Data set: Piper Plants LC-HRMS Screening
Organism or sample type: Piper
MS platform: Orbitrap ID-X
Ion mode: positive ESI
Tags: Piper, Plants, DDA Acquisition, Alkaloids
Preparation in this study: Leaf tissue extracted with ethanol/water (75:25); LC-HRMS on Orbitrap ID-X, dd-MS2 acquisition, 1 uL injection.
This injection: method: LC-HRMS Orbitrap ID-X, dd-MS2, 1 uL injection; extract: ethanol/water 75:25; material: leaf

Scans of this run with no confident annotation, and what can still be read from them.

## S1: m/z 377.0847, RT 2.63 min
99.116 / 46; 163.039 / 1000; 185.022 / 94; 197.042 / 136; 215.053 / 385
Tentatively Chlorogenic Acid, O=C(C=Cc1ccc(O)c(O)c1)OC1CC(O)(C(=O)O)CC(O)C1O or a related isomer (C16H18O9, [M+Na]+). (p = 0.61).
Candidates for C16H18O9 [M+Na]+, with the chance of each: Chlorogenic Acid, O=C(C=Cc1ccc(O)c(O)c1)OC1CC(O)(C(=O)O)CC(O)C1O 34% | Cryptochlorogenic acid, O=C(C=Cc1ccc(O)c(O)c1)OC1C(O)CC(O)(C(=O)O)CC1O 5% | 1-Caffeoylquinic acid, O=C(C=Cc1ccc(O)c(O)c1)OC1(C(=O)O)CC(O)C(O)C(O)C1 4% | something else 57%
Peak assignments: 215.053: C7H12NaO6+ | 197.042: C7H10NaO5+ | 185.022: C9H6NaO3+ | 163.039: C9H7O3+

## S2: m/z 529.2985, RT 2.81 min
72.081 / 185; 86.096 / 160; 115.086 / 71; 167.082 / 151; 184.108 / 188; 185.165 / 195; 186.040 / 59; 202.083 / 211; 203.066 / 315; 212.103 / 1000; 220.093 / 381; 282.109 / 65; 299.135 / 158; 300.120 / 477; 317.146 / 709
Tentatively CCC(C)C(N)C(=O)NC(C(=O)N1CCCC1C(=O)NC(CC(N)=O)C(=O)NC(CO)C(=O)O)C(C)C or a related isomer (C23H40N6O8, [M+H]+). (p = 0.51).
Peak assignments: 299.135: C12H19N4O5+ | 282.109: C12H16N3O5+ | 220.093: C7H14N3O5+ | 212.103: C9H14N3O3+ | 203.066: C7H11N2O5+ | 202.083: C7H12N3O4+ | 186.040: C7H8NO5+ | 185.165: C10H21N2O+ | 184.108: C8H14N3O2+ | 167.082: C8H11N2O2+ | 115.086: C5H11N2O+ | 86.096: C5H12N+ | 72.081: C4H10N+

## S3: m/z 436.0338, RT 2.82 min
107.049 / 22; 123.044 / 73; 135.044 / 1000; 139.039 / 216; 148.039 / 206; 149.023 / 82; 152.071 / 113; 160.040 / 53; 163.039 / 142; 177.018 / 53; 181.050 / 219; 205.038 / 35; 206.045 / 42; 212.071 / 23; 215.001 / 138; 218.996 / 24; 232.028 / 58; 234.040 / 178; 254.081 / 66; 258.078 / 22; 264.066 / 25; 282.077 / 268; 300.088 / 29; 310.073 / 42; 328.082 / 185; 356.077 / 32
Ranked ion formulas (unconfirmed): C18H14NO10S+ 0.60. Under C18H14NO10S+: main product ions: 328.082 C17H14NO6+, 254.081 C15H12NO3+, 234.040 C11H8NO5+, 215.001 C8H7O5S+, 206.045 C10H8NO4+, 181.050 C9H9O4+, 177.018 C9H5O4+, 163.039 C9H7O3+, 160.040 C9H6NO2+, 149.023 C8H5O3+, 139.039 C7H7O3+, 135.044 C8H7O2+, 123.044 C7H7O2+.

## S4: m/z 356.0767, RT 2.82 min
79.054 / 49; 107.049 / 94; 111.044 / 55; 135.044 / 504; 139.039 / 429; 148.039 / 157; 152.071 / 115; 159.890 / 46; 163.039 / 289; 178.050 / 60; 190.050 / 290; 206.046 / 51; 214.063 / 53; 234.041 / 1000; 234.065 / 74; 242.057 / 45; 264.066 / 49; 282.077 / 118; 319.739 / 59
Tentative composition C18H14NO7+. (p = 0.63).
Peak assignments: 190.050: C10H8NO3+ | 178.050: C9H8NO3+ | 163.039: C9H7O3+ | 148.039: C8H6NO2+ | 139.039: C7H7O3+ | 135.044: C8H7O2+ | 111.044: C6H7O2+ | 107.049: C7H7O+ | 79.054: C6H7+

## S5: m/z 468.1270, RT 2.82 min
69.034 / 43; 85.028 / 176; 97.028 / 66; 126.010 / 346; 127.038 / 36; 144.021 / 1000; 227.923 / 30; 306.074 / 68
Ranked ion formulas (unconfirmed): C17H27NO12P+ 0.53; C19H27KNO10+ 0.12. Under C17H27NO12P+: fragment formulas: 306.074 C11H17NO7P+, 97.028 C5H5O2+, 85.028 C4H5O2+, 69.034 C4H5O+. Losses from the precursor: C12H20O10 to 144.021.

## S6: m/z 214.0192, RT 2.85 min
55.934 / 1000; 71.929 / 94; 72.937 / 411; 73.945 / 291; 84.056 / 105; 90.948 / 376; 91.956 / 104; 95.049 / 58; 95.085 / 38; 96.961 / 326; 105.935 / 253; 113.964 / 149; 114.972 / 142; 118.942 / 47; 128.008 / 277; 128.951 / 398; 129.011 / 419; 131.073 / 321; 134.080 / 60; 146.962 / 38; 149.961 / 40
Likely inorganic or metal-containing ion. (p = 0.65)

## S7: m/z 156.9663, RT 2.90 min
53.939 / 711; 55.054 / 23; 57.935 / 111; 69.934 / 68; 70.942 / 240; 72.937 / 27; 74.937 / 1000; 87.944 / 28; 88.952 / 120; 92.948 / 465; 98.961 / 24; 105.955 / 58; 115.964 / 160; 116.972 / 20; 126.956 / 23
Likely inorganic or metal-containing ion. (p = 0.80)

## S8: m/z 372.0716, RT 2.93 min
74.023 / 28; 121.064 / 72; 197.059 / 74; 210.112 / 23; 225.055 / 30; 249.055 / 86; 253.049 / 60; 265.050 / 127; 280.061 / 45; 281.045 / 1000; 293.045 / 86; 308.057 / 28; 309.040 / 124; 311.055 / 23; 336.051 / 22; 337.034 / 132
Tentative composition C18H14NO8+. (p = 0.86).
Peak assignments: 309.040: C17H9O6+ (CH5NO2 lost) | 293.045: C17H9O5+ (CH5NO3 lost) | 281.045: C16H9O5+ (C2H5NO3 lost) | 280.061: C16H10NO4+ (C2H4O4 lost) | 265.050: C16H9O4+ | 253.049: C15H9O4+ | 249.055: C16H9O3+ | 197.059: C13H9O2+ | 121.064: C8H9O+

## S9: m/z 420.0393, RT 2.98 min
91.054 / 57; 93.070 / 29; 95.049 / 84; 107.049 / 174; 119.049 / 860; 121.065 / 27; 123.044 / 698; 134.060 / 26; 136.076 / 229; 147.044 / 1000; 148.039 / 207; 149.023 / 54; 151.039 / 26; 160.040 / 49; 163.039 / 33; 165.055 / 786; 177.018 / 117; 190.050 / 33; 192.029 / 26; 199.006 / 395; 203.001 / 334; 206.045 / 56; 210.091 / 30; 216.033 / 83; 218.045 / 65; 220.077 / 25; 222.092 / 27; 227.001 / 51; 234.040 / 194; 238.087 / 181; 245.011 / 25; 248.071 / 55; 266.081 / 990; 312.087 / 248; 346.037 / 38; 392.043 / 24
Ranked ion formulas (unconfirmed): C18H14NO9S+ 0.81. Under C18H14NO9S+: main product ions: 312.087 C17H14NO5+, 266.081 C16H12NO3+, 248.071 C16H10NO2+, 238.087 C15H12NO2+, 234.040 C11H8NO5+, 227.001 C9H7O5S+, 218.045 C11H8NO4+, 206.045 C10H8NO4+, 203.001 C7H7O5S+, 199.006 C8H7O4S+, 177.018 C9H5O4+, 165.055 C9H9O3+, 160.040 C9H6NO2+, 149.023 C8H5O3+, 147.044 C9H7O2+, 123.044 C7H7O2+, 119.049 C8H7O+, 107.049 C7H7O+, 95.049 C6H7O+, 91.054 C7H7+.

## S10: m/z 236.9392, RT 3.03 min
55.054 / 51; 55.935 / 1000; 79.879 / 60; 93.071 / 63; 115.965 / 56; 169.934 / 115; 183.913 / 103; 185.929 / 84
Likely inorganic or metal-containing ion. (p = 0.80)

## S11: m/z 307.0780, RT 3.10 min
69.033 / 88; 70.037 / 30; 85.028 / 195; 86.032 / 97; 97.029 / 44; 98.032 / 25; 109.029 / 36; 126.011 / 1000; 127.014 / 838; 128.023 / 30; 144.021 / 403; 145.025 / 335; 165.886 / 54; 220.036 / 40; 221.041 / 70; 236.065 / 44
Losses from the precursor: C6H10O5 to 145.025, C6H12O6 to 127.014. Small ions: 85.028 C4H5O2+, 69.033 C4H5O+.

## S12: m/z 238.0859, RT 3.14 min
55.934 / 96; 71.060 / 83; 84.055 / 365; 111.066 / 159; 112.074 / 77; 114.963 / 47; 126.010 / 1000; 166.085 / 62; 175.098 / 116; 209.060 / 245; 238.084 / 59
Tentative composition C10H13ClN5+. (p = 0.65).
Peak assignments: 238.084: precursor | 175.098: C9H11N4+ (CH2ClN lost) | 126.010: C6H5ClN+ | 111.066: C4H7N4+ | 84.055: C3H6N3+ | 71.060: C3H7N2+

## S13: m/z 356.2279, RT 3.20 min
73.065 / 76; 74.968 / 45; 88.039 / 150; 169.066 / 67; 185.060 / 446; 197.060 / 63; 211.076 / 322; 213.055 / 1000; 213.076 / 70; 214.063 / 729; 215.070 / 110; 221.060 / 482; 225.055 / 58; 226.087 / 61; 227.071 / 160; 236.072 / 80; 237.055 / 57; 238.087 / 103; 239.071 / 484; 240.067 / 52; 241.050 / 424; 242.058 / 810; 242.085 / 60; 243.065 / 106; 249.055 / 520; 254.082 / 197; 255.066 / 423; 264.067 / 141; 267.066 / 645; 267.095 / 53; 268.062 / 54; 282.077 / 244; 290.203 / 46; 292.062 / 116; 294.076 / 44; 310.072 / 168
Small ions: 88.039 C3H6NO2+, 73.065 C4H9O+.

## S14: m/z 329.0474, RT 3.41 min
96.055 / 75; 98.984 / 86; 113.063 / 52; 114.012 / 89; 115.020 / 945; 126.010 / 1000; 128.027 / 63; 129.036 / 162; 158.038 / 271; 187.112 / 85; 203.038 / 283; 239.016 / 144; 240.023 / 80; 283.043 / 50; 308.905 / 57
Ranked ion formulas (unconfirmed): C12H14ClN4O3S+ 0.16. Small ions: 96.055 C4H6N3+.

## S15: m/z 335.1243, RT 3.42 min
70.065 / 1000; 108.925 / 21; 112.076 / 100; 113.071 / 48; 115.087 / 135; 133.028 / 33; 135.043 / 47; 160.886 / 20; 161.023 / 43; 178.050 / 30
Ranked ion formulas (unconfirmed): C16H19N2O6+ 0.88. If right, neutral C16H18N2O6, [M+H]+. Under C16H19N2O6+: fragments: 161.023 C9H5O3+, 135.043 C8H7O2+, 115.087 C5H11N2O+, 113.071 C5H9N2O+, 112.076 C6H10NO+, 70.065 C4H8N+.

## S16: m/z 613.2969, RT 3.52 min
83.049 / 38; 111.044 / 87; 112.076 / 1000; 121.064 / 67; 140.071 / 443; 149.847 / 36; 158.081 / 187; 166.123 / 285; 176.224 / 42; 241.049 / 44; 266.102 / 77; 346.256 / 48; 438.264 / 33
Ranked ion formulas (unconfirmed): C29H45N2O12+ 0.17. Small ions: 166.123 C10H16NO+, 158.081 C7H12NO3+, 140.071 C7H10NO2+, 112.076 C6H10NO+, 111.044 C6H7O2+.
